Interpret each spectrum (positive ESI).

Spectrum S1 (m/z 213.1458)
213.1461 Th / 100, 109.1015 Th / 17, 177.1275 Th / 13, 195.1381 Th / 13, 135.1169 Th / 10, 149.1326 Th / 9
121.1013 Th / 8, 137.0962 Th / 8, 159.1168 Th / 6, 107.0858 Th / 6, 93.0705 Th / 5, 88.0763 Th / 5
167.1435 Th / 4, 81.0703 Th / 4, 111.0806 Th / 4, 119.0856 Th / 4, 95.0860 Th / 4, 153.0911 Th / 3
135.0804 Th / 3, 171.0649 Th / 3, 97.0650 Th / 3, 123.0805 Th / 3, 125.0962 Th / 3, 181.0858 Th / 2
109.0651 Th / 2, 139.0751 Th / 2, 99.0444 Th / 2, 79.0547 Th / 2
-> Best ion formula, uncertain: C10H22NaO3+. This ion alone may not settle the call. RT = 6.9 min

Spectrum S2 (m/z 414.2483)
183.1017 Th / 100 (C10H15O3+), 165.0911 Th / 68 (C10H13O2+), 143.0705 Th / 47 (C7H11O3+), 379.1732 Th / 46, 125.0598 Th / 44 (C7H9O2+), 95.0496 Th / 42 (C6H7O+)
95.0861 Th / 42 (C7H11+), 83.0497 Th / 36 (C5H7O+), 201.1115 Th / 36, 109.0650 Th / 35 (C7H9O+), 137.0960 Th / 33 (C9H13O+), 333.1690 Th / 31
123.0808 Th / 30 (C8H11O+), 315.1586 Th / 28, 214.1440 Th / 27 (C11H20NO3+), 97.0653 Th / 26 (C6H9O+), 351.1803 Th / 26 (C19H27O6+ (C2H9NO lost)), 93.0704 Th / 26 (C7H9+)
121.1014 Th / 25 (C9H13+), 107.0858 Th / 25 (C8H11+), 139.1115 Th / 25 (C9H15O+), 361.1635 Th / 24, 207.1002 Th / 21, 179.1066 Th / 21 (C11H15O2+)
305.1735 Th / 21, 133.1013 Th / 20 (C10H13+), 303.1953 Th / 20 (C19H27O3+), 119.0851 Th / 19 (C9H11+)
-> Likely formula C21H35NO7 ([M+H]+, ion C21H36NO7+). Estimated probability 0.87. RT = 7.0 min

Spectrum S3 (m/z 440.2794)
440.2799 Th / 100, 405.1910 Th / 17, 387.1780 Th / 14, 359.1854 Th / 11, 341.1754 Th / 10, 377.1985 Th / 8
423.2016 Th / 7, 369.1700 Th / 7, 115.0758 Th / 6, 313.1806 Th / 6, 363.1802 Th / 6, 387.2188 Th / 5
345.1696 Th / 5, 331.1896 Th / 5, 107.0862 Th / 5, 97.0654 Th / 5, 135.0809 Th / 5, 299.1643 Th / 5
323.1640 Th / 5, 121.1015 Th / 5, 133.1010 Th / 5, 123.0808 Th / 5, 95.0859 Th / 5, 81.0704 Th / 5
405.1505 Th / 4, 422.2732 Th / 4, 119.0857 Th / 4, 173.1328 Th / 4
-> Small ions: 173.1328 C13H17+, 135.0809 C9H11O+, 133.1010 C10H13+, 123.0808 C8H11O+, 121.1015 C9H13+, 119.0857 C9H11+, 115.0758 C6H11O2+, 107.0862 C8H11+, 97.0654 C6H9O+, 95.0859 C7H11+, 81.0704 C6H9+. Formula: undetermined. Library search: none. RT = 7.0 min

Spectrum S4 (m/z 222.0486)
222.0488 Th / 100 (C8H17BrNO+ precursor), 97.1016 Th / 45 (C7H13+), 83.0861 Th / 27 (C6H11+), 125.0962 Th / 25, 142.1227 Th / 11 (C8H16NO+ (HBr lost)), 100.1125 Th / 7 (C6H14N+)
107.0858 Th / 7 (C8H11+), 86.0605 Th / 6 (C4H8NO+), 100.0762 Th / 4 (C5H10NO+), 81.0704 Th / 4 (C6H9+), 79.0548 Th / 3 (C6H7+), 88.0762 Th / 2
83.0498 Th / 1, 84.0813 Th / 1, 124.1124 Th / 1, 204.0737 Th / 1
-> [M+H]+ of C8H16BrNO; best candidate, uncertain: 8-bromooctanamide, NC(=O)CCCCCCCBr. Likely class: Fatty Acyls. Estimated probability 0.51. RT = 7.0 min.
Chance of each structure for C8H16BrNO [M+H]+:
- 8-bromooctanamide, NC(=O)CCCCCCCBr: 0.51
- none of these: 0.49

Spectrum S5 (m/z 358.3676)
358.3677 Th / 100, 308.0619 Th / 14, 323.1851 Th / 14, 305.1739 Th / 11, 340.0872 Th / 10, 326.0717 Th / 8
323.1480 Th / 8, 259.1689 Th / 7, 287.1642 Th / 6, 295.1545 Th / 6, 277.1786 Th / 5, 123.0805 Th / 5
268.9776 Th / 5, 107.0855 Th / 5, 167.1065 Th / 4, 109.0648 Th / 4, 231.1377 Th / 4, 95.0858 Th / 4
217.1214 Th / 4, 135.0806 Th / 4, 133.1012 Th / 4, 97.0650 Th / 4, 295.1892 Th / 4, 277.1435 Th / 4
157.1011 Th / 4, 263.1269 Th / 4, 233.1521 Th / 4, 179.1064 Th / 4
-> Small ions: 157.1011 C12H13+, 135.0806 C9H11O+, 133.1012 C10H13+, 123.0805 C8H11O+, 109.0648 C7H9O+, 107.0855 C8H11+, 97.0650 C6H9O+, 95.0858 C7H11+. Formula: undetermined. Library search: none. RT = 7.1 min

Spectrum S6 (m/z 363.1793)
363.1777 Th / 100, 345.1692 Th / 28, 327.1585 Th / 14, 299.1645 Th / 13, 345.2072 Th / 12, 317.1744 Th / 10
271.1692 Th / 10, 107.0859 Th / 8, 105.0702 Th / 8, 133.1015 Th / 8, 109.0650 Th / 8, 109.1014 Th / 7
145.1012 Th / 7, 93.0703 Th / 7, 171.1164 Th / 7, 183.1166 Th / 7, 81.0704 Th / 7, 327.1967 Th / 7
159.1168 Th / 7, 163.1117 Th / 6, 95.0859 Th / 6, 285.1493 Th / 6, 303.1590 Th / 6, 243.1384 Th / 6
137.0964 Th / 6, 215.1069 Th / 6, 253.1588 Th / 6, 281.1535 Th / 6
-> Neutral losses: H2O to 345.1692, 2 H2O to 327.1585, CH2O2 to 317.1744, CH2O2 + H2O to 299.1645. Small ions: 163.1117 C11H15O+, 159.1168 C12H15+, 145.1012 C11H13+, 137.0964 C9H13O+, 133.1015 C10H13+, 109.1014 C8H13+, 109.0650 C7H9O+, 107.0859 C8H11+, 105.0702 C8H9+, 95.0859 C7H11+, 93.0703 C7H9+, 81.0704 C6H9+. Formula: undetermined. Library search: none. RT = 7.1 min

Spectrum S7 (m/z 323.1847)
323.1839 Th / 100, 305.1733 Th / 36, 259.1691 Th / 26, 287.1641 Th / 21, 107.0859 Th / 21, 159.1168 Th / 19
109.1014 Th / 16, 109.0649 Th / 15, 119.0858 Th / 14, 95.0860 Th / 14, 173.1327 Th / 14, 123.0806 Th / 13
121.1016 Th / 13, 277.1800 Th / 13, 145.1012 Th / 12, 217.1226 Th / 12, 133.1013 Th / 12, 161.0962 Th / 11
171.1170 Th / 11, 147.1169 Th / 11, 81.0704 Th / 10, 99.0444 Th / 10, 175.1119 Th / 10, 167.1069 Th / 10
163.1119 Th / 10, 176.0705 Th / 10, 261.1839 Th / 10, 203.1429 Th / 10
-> Neutral losses: 2 H2O to 287.1641, CH2O2 to 277.1800, CH2O2 + H2O to 259.1691. Small ions: 173.1327 C13H17+, 171.1170 C13H15+, 167.1069 C10H15O2+, 163.1119 C11H15O+, 159.1168 C12H15+, 147.1169 C11H15+, 145.1012 C11H13+, 133.1013 C10H13+, 123.0806 C8H11O+, 121.1016 C9H13+, 119.0858 C9H11+, 109.1014 C8H13+, 109.0649 C7H9O+, 107.0859 C8H11+, 99.0444 C5H7O2+, 95.0860 C7H11+, 81.0704 C6H9+. Formula: undetermined. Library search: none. RT = 7.3 min

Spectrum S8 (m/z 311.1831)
311.1844 Th / 100 (C15H28NaO5+ precursor), 123.0807 Th / 29 (C8H11O+), 107.0858 Th / 21 (C8H11+), 133.1011 Th / 17 (C10H13+), 119.0858 Th / 17 (C9H11+), 121.1014 Th / 17 (C9H13+)
97.0653 Th / 15 (C6H9O+), 247.1687 Th / 15, 293.1750 Th / 14, 95.0862 Th / 14 (C7H11+), 275.1641 Th / 13, 99.0446 Th / 13 (C5H7O2+)
95.0497 Th / 13 (C6H7O+), 293.2112 Th / 12, 85.0654 Th / 12 (C5H9O+), 275.1989 Th / 12, 135.0807 Th / 11 (C9H11O+), 109.1016 Th / 11 (C8H13+)
93.0705 Th / 11 (C7H9+), 109.0654 Th / 11 (C7H9O+), 139.0756 Th / 11 (C8H11O2+), 147.1169 Th / 11 (C11H15+), 111.0810 Th / 11 (C7H11O+), 81.0705 Th / 10 (C6H9+)
131.0858 Th / 10 (C10H11+), 159.1174 Th / 10 (C12H15+), 252.2330 Th / 10, 137.0964 Th / 10 (C9H13O+)
-> Best ion formula, uncertain: C15H28NaO5+. This ion alone may not settle the call. Estimated probability 0.71. RT = 7.6 min

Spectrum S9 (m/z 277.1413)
123.0418 Th / 100 (C5H8NaO2+), 277.1423 Th / 46 (C14H22NaO4+ precursor), 165.0523 Th / 22 (C7H10NaO3+), 119.0854 Th / 6 (C9H11+), 259.1294 Th / 6, 107.0859 Th / 5 (C8H11+)
231.1371 Th / 5, 81.0703 Th / 5 (C6H9+), 133.1019 Th / 5 (C10H13+), 131.0857 Th / 4 (C10H11+), 259.1698 Th / 4, 105.0705 Th / 4 (C8H9+)
163.0741 Th / 4 (C8H12NaO2+), 157.1014 Th / 4 (C12H13+), 121.1016 Th / 4 (C9H13+), 93.0705 Th / 4 (C7H9+), 95.0861 Th / 4 (C7H11+), 217.1228 Th / 4
171.1174 Th / 4, 149.0965 Th / 4, 159.1174 Th / 4, 147.1170 Th / 4, 145.1014 Th / 4, 111.0445 Th / 3
189.1279 Th / 3, 185.1327 Th / 3, 109.1015 Th / 3, 199.1117 Th / 3
-> Likely formula C14H22O4 ([M+Na]+, ion C14H22NaO4+). Estimated probability 0.80. RT = 7.6 min

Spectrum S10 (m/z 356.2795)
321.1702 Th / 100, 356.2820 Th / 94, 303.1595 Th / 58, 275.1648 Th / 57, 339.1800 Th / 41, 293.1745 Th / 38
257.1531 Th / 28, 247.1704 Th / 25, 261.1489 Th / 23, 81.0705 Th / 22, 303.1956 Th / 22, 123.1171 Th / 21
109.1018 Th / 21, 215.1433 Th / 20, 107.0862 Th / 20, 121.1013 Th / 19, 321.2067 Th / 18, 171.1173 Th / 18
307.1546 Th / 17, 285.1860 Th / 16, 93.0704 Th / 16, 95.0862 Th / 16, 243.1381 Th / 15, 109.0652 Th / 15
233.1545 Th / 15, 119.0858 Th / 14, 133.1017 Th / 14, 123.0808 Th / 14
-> Likely formula C20H34O4 ([M+NH4]+, ion C20H38NO4+). Much of the strong signal is not assigned to this ion. RT = 7.6 min

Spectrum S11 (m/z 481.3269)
335.2366 Th / 100, 428.2795 Th / 84 (C26H38NO4+ (2 H2O + NH3 lost)), 410.2699 Th / 47 (C26H36NO3+ (H9NO3 lost)), 317.2251 Th / 27, 227.1427 Th / 24 (C16H19O+), 464.3007 Th / 20 (C26H42NO6+ (NH3 lost))
235.1488 Th / 18 (C18H19+), 446.2885 Th / 15, 353.2462 Th / 15, 253.1586 Th / 14 (C18H21O+), 209.1323 Th / 11 (C16H17+), 199.1484 Th / 11 (C15H19+)
157.1013 Th / 9 (C12H13+), 328.1910 Th / 7, 95.0859 Th / 7 (C7H11+), 158.0812 Th / 6 (C7H12NO3+), 95.0498 Th / 6 (C6H7O+), 76.0400 Th / 6 (C2H6NO2+)
261.1636 Th / 6 (C20H21+), 109.0652 Th / 6 (C7H9O+), 85.0654 Th / 5 (C5H9O+), 211.1474 Th / 5, 183.1167 Th / 5 (C14H15+), 119.0858 Th / 5 (C9H11+)
291.2139 Th / 5, 169.1007 Th / 5 (C13H13+), 213.1279 Th / 5 (C15H17O+), 241.1599 Th / 5 (C17H21O+)
-> The ion is C26H45N2O6+. Estimated probability 1.00. RT = 7.6 min

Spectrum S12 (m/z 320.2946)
320.2944 Th / 100 (C21H38NO+ precursor), 91.0547 Th / 38 (C7H7+), 228.2320 Th / 25 (C14H30NO+ (C7H8 lost)), 303.1583 Th / 5, 143.0700 Th / 5, 115.0754 Th / 4
121.1012 Th / 3 (C9H13+), 157.1225 Th / 3, 302.1803 Th / 3, 161.0806 Th / 2, 139.1116 Th / 2 (C9H15O+), 119.0854 Th / 2 (C9H11+)
285.1478 Th / 2, 93.0703 Th / 2 (C7H9+), 256.1095 Th / 2, 111.0440 Th / 2, 257.1533 Th / 2, 97.1012 Th / 2 (C7H13+)
249.1845 Th / 2, 95.0858 Th / 2 (C7H11+), 125.0963 Th / 2 (C8H13O+), 123.0807 Th / 2 (C8H11O+), 212.2368 Th / 2 (C14H30N+), 133.1012 Th / 2 (C10H13+)
185.1321 Th / 1, 137.0965 Th / 1, 246.1547 Th / 1, 285.1766 Th / 1
-> Best ion formula, uncertain: C21H38NO+. A better scan would help confirm this. Estimated probability 0.82. RT = 7.7 min

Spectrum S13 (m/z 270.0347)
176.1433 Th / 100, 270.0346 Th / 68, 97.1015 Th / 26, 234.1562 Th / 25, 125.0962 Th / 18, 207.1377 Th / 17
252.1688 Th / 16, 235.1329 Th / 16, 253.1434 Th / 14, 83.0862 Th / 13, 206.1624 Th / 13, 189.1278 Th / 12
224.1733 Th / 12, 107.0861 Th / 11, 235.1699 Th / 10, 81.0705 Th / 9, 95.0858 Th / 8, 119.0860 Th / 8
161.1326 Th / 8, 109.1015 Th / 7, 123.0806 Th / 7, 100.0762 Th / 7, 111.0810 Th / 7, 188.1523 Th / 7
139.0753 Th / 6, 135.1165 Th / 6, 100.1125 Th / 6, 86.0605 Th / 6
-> Formula: undetermined. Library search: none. RT = 7.7 min

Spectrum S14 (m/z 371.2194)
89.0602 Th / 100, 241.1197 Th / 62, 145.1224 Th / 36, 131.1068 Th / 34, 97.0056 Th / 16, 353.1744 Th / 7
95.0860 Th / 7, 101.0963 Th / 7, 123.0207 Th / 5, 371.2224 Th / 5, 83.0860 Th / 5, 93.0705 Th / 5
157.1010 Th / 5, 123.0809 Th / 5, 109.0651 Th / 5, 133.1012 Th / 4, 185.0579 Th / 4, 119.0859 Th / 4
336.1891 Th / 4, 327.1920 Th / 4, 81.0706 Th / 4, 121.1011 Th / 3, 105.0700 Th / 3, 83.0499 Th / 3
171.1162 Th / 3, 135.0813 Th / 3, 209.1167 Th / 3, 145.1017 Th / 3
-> Small ions: 145.1224 C8H17O2+, 131.1068 C7H15O2+, 101.0963 C6H13O+, 95.0860 C7H11+, 89.0602 C4H9O2+. Tentative formulas, best first: C16H36O7P+ (78% of fragment height). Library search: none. RT = 7.8 min

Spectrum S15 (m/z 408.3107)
354.2791 Th / 100 (C24H36NO+ (3 H2O lost)), 337.2523 Th / 78 (C24H33O+ (H9NO3 lost)), 319.2413 Th / 43, 209.1330 Th / 28 (C16H17+), 227.1433 Th / 23, 373.2023 Th / 18
100.0761 Th / 17 (C5H10NO+), 327.1942 Th / 17, 145.1009 Th / 16 (C11H13+), 227.1797 Th / 14, 372.2894 Th / 14 (C24H38NO2+ (2 H2O lost)), 95.0859 Th / 13 (C7H11+)
171.1169 Th / 13 (C13H15+), 225.1635 Th / 12, 199.1479 Th / 12 (C15H19+), 159.1163 Th / 12 (C12H15+), 213.1640 Th / 12 (C16H21+), 373.1624 Th / 12
197.1325 Th / 11 (C15H17+), 391.1719 Th / 11, 119.0852 Th / 10 (C9H11+), 211.1472 Th / 10, 105.0702 Th / 10 (C8H9+), 390.2206 Th / 9
391.2153 Th / 9, 345.1698 Th / 9, 223.1482 Th / 8 (C17H19+), 147.1168 Th / 8 (C11H15+)
-> Likely formula C24H41NO4 ([M+H]+, ion C24H42NO4+). Estimated probability 0.88. RT = 7.8 min.
Chance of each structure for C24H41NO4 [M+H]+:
- CC(CCC(N)=O)C1CCC2C3C(O)CC4CC(O)CCC4(C)C3CC(O)C12C: 0.45
- CC(CCC(=O)O)C1CCC2C3C(O)CC4CC(N)CCC4(C)C3CC(O)C12C: 0.05
- none of these: 0.50

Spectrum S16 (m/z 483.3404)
412.2845 Th / 100 (C26H38NO3+ (H9NO3 lost)), 337.2524 Th / 49 (C24H33O+), 430.2953 Th / 35 (C26H40NO4+ (2 H2O + NH3 lost)), 319.2419 Th / 27 (C24H31+), 209.1324 Th / 16 (C16H17+), 227.1433 Th / 11 (C16H19O+)
117.0912 Th / 11 (C6H13O2+), 448.3036 Th / 9, 158.0814 Th / 9 (C7H12NO3+ (*C(C)CCC(=O)NCC(=O)O)), 213.1636 Th / 8 (C16H21+), 76.0400 Th / 7 (C2H6NO2+), 466.3166 Th / 6 (C26H44NO6+ (NH3 lost))
199.1480 Th / 5 (C15H19+), 227.1775 Th / 5, 159.1168 Th / 5 (C12H15+), 241.1949 Th / 5 (C18H25+), 107.0858 Th / 5 (C8H11+), 211.1481 Th / 4 (C16H19+)
225.1644 Th / 4, 171.1169 Th / 4, 95.0859 Th / 4, 175.1332 Th / 3, 145.1016 Th / 3, 157.1013 Th / 3
201.1642 Th / 3, 223.1483 Th / 3, 237.1642 Th / 3, 105.0701 Th / 3
-> [M+NH4]+ of C26H43NO6, probably glycocholic acid, CC(CCC(=O)NCC(=O)O)C1CCC2C3C(O)CC4CC(O)CCC4(C)C3CC(O)C12C. Estimated probability 0.71. RT = 7.8 min.
Chance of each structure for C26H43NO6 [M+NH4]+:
- glycocholic acid, CC(CCC(=O)NCC(=O)O)C1CCC2C3C(O)CC4CC(O)CCC4(C)C3CC(O)C12C: 0.71
- glycohyocholic acid, CC(CCC(=O)NCC(=O)O)C1CCC2C3C(O)C(O)C4CC(O)CCC4(C)C3CCC12C: 0.06
- CC(CCC(=O)NCC(=O)O)C1CCC2C3(O)CCC4CC(O)CCC4(C)C3CC(O)C12C: 0.03
- none of these: 0.20

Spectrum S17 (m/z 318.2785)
318.2789 Th / 100 (C21H36NO+ precursor), 91.0547 Th / 42 (C7H7+), 226.2167 Th / 30 (C14H28NO+ (C7H8 lost)), 81.0704 Th / 3 (C6H9+), 95.0857 Th / 2 (C7H11+), 143.1070 Th / 2
109.1013 Th / 2 (C8H13+), 300.1648 Th / 2, 265.1804 Th / 2, 295.1047 Th / 2, 301.1427 Th / 2, 237.1851 Th / 2
247.1695 Th / 1, 107.0861 Th / 1, 272.1725 Th / 1, 141.0912 Th / 1, 133.1005 Th / 1, 219.1749 Th / 1
209.1905 Th / 1, 113.0603 Th / 1, 123.0806 Th / 1, 95.0498 Th / 1, 125.0963 Th / 1, 115.0756 Th / 1
85.0650 Th / 1, 155.1057 Th / 1, 187.1121 Th / 1, 147.1168 Th / 1
-> Likely formula C21H36NO ([M]+, ion C21H36NO+). Estimated probability 0.89. RT = 7.8 min.
Chance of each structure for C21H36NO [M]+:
- CC(=O)CCCCCCCCCC[N+](C)(C)Cc1ccccc1 (in silico): 0.18
- none of these: 0.82

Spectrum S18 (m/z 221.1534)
221.1533 Th / 100 (C14H21O2+ precursor), 90.9771 Th / 89, 175.1480 Th / 83 (C13H19+ (CH2O2 lost)), 119.0857 Th / 77 (C9H11+), 99.0445 Th / 71 (C5H7O2+), 133.1011 Th / 69 (C10H13+ (C4H8O2 lost))
203.1432 Th / 55 (C14H19O+ (H2O lost)), 161.0963 Th / 45 (C11H13O+ (C3H8O lost)), 121.1012 Th / 37 (C9H13+), 147.1171 Th / 36 (C11H15+ (C3H6O2 lost)), 161.1328 Th / 36 (C12H17+ (C2H4O2 lost)), 105.0703 Th / 34 (C8H9+)
95.0861 Th / 32 (C7H11+), 175.1119 Th / 31 (C12H15O+ (C2H6O lost)), 107.0858 Th / 30 (C8H11+), 81.0705 Th / 25 (C6H9+), 123.0807 Th / 23 (C8H11O+ (C6H10O lost)), 93.0703 Th / 22 (C7H9+)
97.0652 Th / 22 (C6H9O+), 185.1323 Th / 21 (C14H17+ (2 H2O lost)), 179.1070 Th / 19 (C11H15O2+ (C3H6 lost)), 137.0959 Th / 19 (C9H13O+ (C5H8O lost)), 203.1070 Th / 18, 147.0804 Th / 18 (C10H11O+ (C4H10O lost))
157.1015 Th / 17 (C12H13+ (C2H8O2 lost)), 163.1114 Th / 17 (C11H15O+ (C3H6O lost)), 137.0601 Th / 16 (C8H9O2+ (C6H12 lost)), 109.0653 Th / 15 (C7H9O+)
-> The ion is C14H21O2+. Estimated probability 1.00. RT = 7.9 min

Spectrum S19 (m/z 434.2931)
126.0221 Th / 100 (C2H8NO3S+), 215.1278 Th / 45 (C11H19O4+), 216.1313 Th / 45, 111.0443 Th / 26 (C6H7O2+), 416.2838 Th / 25 (C22H42NO4S+ (H2O lost)), 129.0547 Th / 22 (C6H9O3+)
147.0654 Th / 20 (C6H11O4+), 95.0860 Th / 18 (C7H11+), 101.0602 Th / 17 (C5H9O2+), 81.0705 Th / 15 (C6H9+), 123.1171 Th / 12 (C9H15+), 112.0478 Th / 12
109.1014 Th / 12 (C8H13+), 130.0585 Th / 9, 83.0863 Th / 9 (C6H11+), 416.2345 Th / 8, 83.0497 Th / 7 (C5H7O+), 291.2690 Th / 6 (C20H35O+)
97.1017 Th / 6 (C7H13+), 107.0859 Th / 5 (C8H11+), 102.0637 Th / 5, 147.1170 Th / 5 (C11H15+), 93.0705 Th / 5 (C7H9+), 135.1171 Th / 5 (C10H15+)
148.0686 Th / 5, 278.1416 Th / 4, 108.0120 Th / 4 (C2H6NO2S+), 399.1779 Th / 4
-> Tentatively the lipid FA 20:1;O amide of taurine (C22H43NO5S, [M+H]+). Estimated probability 0.72. RT = 8.0 min

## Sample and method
Source given for the study: environmental samples
Acquired on: Q Exactive
Sample metadata: depth (m): 10; material: seawater dissolved organic matter; setting: reef; method: C18 reverse phase, Q Exactive; extract: solid phase extraction (PPL), methanol elution
Title: DOM samples from Aruba 2019
Keywords: dissolved organic matter
MassIVE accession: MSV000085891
